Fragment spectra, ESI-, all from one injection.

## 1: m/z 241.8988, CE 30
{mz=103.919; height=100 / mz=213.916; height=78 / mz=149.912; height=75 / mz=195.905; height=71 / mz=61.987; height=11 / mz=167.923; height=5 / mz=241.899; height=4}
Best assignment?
Reads as inorganic or metal-containing ion. Retention time: 2.5 min.

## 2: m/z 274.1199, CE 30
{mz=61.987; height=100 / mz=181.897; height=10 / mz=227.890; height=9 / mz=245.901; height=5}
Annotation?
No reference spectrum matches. Candidate ion formulas, none certain: C14H16N3O3- (score 0.65, explains 51%). Retention time: 2.5 min.

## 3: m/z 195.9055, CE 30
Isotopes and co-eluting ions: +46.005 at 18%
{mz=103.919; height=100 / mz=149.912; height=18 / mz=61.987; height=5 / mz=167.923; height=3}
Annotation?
Reads as inorganic or metal-containing ion. Retention time: 2.5 min.

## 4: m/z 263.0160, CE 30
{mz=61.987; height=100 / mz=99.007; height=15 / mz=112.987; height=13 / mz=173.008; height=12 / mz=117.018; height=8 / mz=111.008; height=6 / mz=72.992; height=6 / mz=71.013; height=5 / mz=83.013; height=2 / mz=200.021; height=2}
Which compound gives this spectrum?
Tentative composition C7H7N2O9-. Retention time: 2.5 min.
Peak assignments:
  71.013 C3H3O2-
  72.992 C2HO3-
  99.007 C4H3O3-
  111.008 C5H3O3-
  112.987 C4HO4-
  117.018 C4H5O4-
  173.008 C6H5O6- loss of CH2N2O3

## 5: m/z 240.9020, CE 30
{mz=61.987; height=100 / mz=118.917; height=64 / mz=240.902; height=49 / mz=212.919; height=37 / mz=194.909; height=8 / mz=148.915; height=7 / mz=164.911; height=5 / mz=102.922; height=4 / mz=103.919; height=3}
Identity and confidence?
Reads as inorganic or metal-containing ion. Retention time: 2.5 min.

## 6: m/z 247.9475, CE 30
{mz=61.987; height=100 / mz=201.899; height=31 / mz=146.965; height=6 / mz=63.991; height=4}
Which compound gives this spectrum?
Reads as inorganic or metal-containing ion. Retention time: 2.5 min.

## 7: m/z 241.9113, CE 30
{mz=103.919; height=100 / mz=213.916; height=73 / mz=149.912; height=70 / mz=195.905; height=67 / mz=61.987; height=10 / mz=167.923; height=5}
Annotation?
Reads as inorganic or metal-containing ion. The spectrum may be mixed. Retention time: 2.5 min.

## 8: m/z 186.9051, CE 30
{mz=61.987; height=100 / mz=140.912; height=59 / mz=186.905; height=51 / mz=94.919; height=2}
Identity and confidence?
Reads as inorganic or metal-containing ion. Retention time: 2.6 min.

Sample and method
Sample origin: Arabidopsis thaliana
Instrument: Thermo Q Exactive HF hybrid Orbitrap
Method: HILIC amide, negative mode
Material: plant tissue
Study: Arabidopsis Nit1 knockout metabolomics
